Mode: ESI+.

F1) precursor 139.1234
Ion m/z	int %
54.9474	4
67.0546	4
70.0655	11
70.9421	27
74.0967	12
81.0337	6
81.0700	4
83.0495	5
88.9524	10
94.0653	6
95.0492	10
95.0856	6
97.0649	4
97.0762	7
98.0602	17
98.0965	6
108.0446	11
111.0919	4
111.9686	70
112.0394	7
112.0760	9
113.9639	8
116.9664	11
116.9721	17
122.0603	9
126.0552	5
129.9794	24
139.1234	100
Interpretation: Tentative composition C8H15N2+. This spectrum alone may not be enough to confirm it. Some main peaks are unassigned, so the spectrum may be mixed. Observed at 1.0 min.

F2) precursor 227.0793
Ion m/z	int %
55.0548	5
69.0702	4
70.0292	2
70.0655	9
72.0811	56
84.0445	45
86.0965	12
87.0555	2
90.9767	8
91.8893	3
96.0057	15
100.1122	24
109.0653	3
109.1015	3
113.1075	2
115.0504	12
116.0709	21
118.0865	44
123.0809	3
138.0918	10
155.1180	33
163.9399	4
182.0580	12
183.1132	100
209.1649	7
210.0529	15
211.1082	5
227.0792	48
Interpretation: Tentative composition C11H12N2NaO2+. A better scan would help confirm this. Observed at 1.0 min.

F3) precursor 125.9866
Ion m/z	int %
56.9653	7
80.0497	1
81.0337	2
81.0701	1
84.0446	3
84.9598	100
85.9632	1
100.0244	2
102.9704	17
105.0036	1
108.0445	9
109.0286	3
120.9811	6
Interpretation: Probably not a sample metabolite as such: calcium adduct ion, CaC3H4NO2+. Observed at 1.0 min.

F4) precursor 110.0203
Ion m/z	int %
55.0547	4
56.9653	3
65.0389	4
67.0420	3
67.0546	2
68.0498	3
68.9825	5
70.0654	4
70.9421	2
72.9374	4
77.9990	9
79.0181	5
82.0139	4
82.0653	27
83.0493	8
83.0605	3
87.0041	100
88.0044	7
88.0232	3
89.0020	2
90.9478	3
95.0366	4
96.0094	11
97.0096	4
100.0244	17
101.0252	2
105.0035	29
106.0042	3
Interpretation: Probably not a sample metabolite as such: magnesium adduct ion, MgC2H4N3O+. Observed at 1.0 min.

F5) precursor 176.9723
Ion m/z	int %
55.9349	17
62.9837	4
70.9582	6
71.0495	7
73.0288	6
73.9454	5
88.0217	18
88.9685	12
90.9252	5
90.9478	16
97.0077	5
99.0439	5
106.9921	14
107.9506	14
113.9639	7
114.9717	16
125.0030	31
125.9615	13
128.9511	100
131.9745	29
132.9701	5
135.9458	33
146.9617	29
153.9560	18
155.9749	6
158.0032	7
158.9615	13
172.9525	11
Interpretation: Reads as inorganic or metal-containing ion. Observed at 1.0 min.

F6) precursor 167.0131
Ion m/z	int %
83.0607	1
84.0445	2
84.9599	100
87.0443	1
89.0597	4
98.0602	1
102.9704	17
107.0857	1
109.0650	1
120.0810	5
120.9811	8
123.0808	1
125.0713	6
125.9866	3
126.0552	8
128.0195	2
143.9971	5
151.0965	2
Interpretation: Reads as inorganic or metal-containing ion. Observed at 1.1 min.

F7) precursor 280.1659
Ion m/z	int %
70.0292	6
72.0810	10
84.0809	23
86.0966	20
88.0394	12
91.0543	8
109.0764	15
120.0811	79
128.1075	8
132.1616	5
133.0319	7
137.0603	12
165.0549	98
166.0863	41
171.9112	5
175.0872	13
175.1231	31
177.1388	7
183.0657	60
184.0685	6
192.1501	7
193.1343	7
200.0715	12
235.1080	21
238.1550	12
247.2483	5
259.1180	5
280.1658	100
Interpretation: Tentative composition C14H22N3O3+. Observed at 1.1 min.
Assigned peaks: 280.1658 = C14H22N3O3+ precursor | 238.1550 = C12H20N3O2+ (loss of C2H2O) | 235.1080 = C12H15N2O3+ (loss of C2H7N) | 193.1343 = C11H17N2O+ (loss of C3H5NO2) | 192.1501 = C11H18N3+ (loss of C3H4O3) | 177.1388 = C11H17N2+ | 175.1231 = C11H15N2+ | 175.0872 = C10H11N2O+ | 166.0863 = C9H12NO2+ | 165.0549 = C9H9O3+ | 137.0603 = C8H9O2+ | 128.1075 = C7H14NO+ | 120.0811 = C8H10N+ | 109.0764 = C6H9N2+ | 91.0543 = C7H7+ | 88.0394 = C3H6NO2+ | 86.0966 = C5H12N+ | 84.0809 = C5H10N+ | 72.0810 = C4H10N+ | 70.0292 = C3H4NO+

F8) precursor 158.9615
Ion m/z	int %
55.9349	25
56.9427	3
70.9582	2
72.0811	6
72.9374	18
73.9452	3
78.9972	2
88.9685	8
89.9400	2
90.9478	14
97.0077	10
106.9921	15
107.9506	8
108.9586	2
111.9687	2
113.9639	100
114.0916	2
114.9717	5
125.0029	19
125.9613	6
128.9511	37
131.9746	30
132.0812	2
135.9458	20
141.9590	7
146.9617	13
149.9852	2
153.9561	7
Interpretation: Reads as inorganic or metal-containing ion. Observed at 1.1 min.

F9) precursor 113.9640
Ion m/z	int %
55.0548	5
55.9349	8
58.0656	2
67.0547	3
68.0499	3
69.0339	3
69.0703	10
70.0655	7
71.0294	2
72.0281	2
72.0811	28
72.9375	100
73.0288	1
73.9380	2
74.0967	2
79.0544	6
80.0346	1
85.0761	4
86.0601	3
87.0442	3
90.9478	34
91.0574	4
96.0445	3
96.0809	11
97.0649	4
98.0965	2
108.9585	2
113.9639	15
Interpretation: Probably not a sample metabolite as such: iron adduct ion, FeC2H4NO+. A better scan would help confirm this. Observed at 1.2 min.

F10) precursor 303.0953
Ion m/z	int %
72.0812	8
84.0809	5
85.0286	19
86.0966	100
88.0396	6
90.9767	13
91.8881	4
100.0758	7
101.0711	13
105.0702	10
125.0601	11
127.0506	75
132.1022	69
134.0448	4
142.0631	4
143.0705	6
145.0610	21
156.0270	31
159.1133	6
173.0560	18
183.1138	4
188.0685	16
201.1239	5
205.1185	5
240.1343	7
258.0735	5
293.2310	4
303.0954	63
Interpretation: Tentatively Asp-Phe, NC(CC(=O)O)C(=O)NC(Cc1ccccc1)C(=O)O or a related isomer (C13H16N2O5, [M+Na]+). Observed at 1.2 min.
Assigned peaks: 303.0954 = C13H16N2NaO5+ precursor | 258.0735 = C12H13NNaO4+ (loss of CH3NO) | 188.0685 = C9H11NNaO2+ | 173.0560 = C6H9N2O4+ | 156.0270 = C4H7NNaO4+ | 145.0610 = C5H9N2O3+ | 143.0705 = C7H11O3+ | 142.0631 = C8H9NNa+ | 127.0506 = C5H7N2O2+ | 125.0601 = C7H9O2+ | 105.0702 = C8H9+ | 101.0711 = C4H9N2O+ | 100.0758 = C5H10NO+ | 88.0396 = C3H6NO2+ | 86.0966 = C5H12N+ | 85.0286 = C4H5O2+ | 84.0809 = C5H10N+ | 72.0812 = C4H10N+
Structure candidates for C13H16N2O5 [M+Na]+, most likely first: Asp-Phe, NC(CC(=O)O)C(=O)NC(Cc1ccccc1)C(=O)O, p=65% | H-phe-asp-oh, NC(Cc1ccccc1)C(=O)NC(CC(=O)O)C(=O)O, p=4% | none of these, p=31%

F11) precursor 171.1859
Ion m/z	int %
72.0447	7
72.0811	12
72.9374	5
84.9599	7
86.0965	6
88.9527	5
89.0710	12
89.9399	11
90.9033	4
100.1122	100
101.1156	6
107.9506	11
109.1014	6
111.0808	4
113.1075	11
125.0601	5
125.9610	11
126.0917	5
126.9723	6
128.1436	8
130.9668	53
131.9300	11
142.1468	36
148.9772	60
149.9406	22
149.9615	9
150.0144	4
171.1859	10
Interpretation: Ion C10H23N2+, likely [M+H]+ of C10H22N2; structure open. Some main peaks are unassigned, so the spectrum may be mixed. Observed at 1.2 min.

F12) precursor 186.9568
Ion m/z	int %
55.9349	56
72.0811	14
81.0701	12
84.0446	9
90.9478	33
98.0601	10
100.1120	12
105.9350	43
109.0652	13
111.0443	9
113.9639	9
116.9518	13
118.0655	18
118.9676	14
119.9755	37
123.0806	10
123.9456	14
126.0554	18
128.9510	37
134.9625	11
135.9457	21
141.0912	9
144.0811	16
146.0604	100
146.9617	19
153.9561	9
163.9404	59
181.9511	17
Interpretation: Reads as inorganic or metal-containing ion. Observed at 1.2 min.

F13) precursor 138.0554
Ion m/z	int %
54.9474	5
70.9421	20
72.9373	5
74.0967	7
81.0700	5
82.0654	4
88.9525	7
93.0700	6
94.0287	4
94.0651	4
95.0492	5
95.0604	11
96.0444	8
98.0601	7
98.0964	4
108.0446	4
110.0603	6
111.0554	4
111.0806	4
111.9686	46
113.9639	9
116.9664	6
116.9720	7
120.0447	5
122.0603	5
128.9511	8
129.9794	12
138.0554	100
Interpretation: Ion formula C7H8NO2+; adduct and structure open. A better scan would help confirm this. Observed at 1.2 min.

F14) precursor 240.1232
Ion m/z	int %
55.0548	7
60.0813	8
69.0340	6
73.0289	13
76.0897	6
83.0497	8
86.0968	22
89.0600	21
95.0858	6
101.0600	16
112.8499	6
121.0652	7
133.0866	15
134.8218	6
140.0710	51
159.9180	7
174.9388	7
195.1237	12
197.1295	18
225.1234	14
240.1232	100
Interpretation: Tentative composition C12H18NO4+. Observed at 1.2 min.
Assigned peaks: 240.1232 = C12H18NO4+ precursor | 140.0710 = C7H10NO2+ | 133.0866 = C6H13O3+ | 121.0652 = C8H9O+ | 101.0600 = C5H9O2+ | 95.0858 = C7H11+ | 89.0600 = C4H9O2+ | 86.0968 = C5H12N+ | 83.0497 = C5H7O+ | 73.0289 = C3H5O2+ | 69.0340 = C4H5O+ | 60.0813 = C3H10N+ | 55.0548 = C4H7+

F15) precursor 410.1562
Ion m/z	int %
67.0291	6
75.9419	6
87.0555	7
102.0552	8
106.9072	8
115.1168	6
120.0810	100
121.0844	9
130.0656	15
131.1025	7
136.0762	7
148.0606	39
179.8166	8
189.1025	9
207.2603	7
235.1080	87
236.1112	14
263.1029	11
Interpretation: Tentatively Asp-Phe-Glu, NC(CC(=O)O)C(=O)NC(Cc1ccccc1)C(=O)NC(CCC(=O)O)C(=O)O or a related isomer (C18H23N3O8, [M+H]+). Observed at 1.2 min.
Assigned peaks: 263.1029 = C13H15N2O4+ | 235.1080 = C12H15N2O3+ | 189.1025 = C11H13N2O+ | 148.0606 = C5H10NO4+ | 136.0762 = C8H10NO+ | 130.0656 = C9H8N+ | 120.0810 = C8H10N+ | 102.0552 = C4H8NO2+ | 87.0555 = C3H7N2O+ | 67.0291 = C3H3N2+
Structure candidates for C18H23N3O8 [M+H]+, most likely first: Asp-Phe-Glu, NC(CC(=O)O)C(=O)NC(Cc1ccccc1)C(=O)NC(CCC(=O)O)C(=O)O, p=60% | Phe-Asp-Glu, NC(Cc1ccccc1)C(=O)NC(CC(=O)O)C(=O)NC(CCC(=O)O)C(=O)O, p=8% | none of these, p=32%

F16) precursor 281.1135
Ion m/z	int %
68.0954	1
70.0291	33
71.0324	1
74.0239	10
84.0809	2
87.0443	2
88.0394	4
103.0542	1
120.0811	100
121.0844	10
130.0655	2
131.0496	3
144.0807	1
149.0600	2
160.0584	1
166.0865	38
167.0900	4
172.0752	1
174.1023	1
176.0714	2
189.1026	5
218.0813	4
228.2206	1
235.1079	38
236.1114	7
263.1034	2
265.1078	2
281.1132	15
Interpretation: [M+H]+ of C13H16N2O5; best candidate, uncertain: beta-aspartyl-phenylalanine, NC(CC(=O)NC(Cc1ccccc1)C(=O)O)C(=O)O. Observed at 1.3 min.
Assigned peaks: 281.1132 = C13H17N2O5+ precursor | 235.1079 = C12H15N2O3+ (loss of CH2O2) | 218.0813 = C12H12NO3+ (loss of CH5NO2) | 189.1026 = C11H13N2O+ (loss of C2H4O4) | 166.0865 = C9H12NO2+ | 120.0811 = C8H10N+ | 74.0239 = C2H4NO2+ | 70.0291 = C3H4NO+
Structure candidates for C13H16N2O5 [M+H]+, most likely first: beta-aspartyl-phenylalanine, NC(CC(=O)NC(Cc1ccccc1)C(=O)O)C(=O)O, p=62% | Asp-Phe, NC(CC(=O)O)C(=O)NC(Cc1ccccc1)C(=O)O, p=5% | none of these, p=33%

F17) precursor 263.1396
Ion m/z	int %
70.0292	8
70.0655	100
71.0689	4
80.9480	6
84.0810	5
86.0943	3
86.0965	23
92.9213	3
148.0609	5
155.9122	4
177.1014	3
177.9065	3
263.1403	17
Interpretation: Ion C14H19N2O3+, likely [M+H]+ of C14H18N2O3; structure open. Observed at 1.3 min.
Assigned peaks: 263.1403 = C14H19N2O3+ precursor | 86.0965 = C5H12N+ | 84.0810 = C5H10N+ | 70.0655 = C4H8N+ | 70.0292 = C3H4NO+

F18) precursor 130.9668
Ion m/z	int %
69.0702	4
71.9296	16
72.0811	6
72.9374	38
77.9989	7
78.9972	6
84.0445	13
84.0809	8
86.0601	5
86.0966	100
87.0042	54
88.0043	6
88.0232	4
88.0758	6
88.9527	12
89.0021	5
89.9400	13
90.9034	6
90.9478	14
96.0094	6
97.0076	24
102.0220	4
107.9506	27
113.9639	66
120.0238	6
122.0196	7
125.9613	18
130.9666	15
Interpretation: Probably not a sample metabolite as such: iron adduct ion, FeC2H5NO2+. A better scan would help confirm this. Observed at 1.3 min.

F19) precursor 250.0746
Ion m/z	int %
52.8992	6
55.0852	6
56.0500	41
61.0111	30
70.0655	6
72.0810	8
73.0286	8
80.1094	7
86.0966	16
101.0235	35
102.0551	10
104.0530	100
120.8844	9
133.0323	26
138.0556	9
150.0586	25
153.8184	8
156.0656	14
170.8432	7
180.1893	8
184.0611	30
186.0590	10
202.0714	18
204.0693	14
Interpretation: Likely N-succinyl methionine, CSCCC(NC(=O)CCC(=O)O)C(=O)O (C9H15NO5S, [M+H]+). Class: Carboxylic acids and derivatives. Observed at 1.3 min.
Assigned peaks: 204.0693 = C8H14NO3S+ (loss of CH2O2) | 202.0714 = C8H12NO5+ (loss of CH4S) | 186.0590 = C8H12NO2S+ (loss of CH2O2 + H2O) | 184.0611 = C8H10NO4+ (loss of CH6OS) | 156.0656 = C7H10NO3+ (loss of C2H6O2S) | 150.0586 = C5H12NO2S+ | 138.0556 = C7H8NO2+ | 133.0323 = C5H9O2S+ | 104.0530 = C4H10NS+ | 102.0551 = C4H8NO2+ | 101.0235 = C4H5O3+ | 86.0966 = C5H12N+ | 73.0286 = C3H5O2+ | 72.0810 = C4H10N+ | 70.0655 = C4H8N+ | 61.0111 = C2H5S+ | 56.0500 = C3H6N+
Structure candidates for C9H15NO5S [M+H]+, most likely first: N-succinyl methionine, CSCCC(NC(=O)CCC(=O)O)C(=O)O, p=75% | none of these, p=25%

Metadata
Species: Mus musculus
Instrument: Q Exactive
Sample: treatment: mono-colonized with Paraprevotella xylaniphila; material: feces
Study: Mono-Colonized GF Reporter Mice
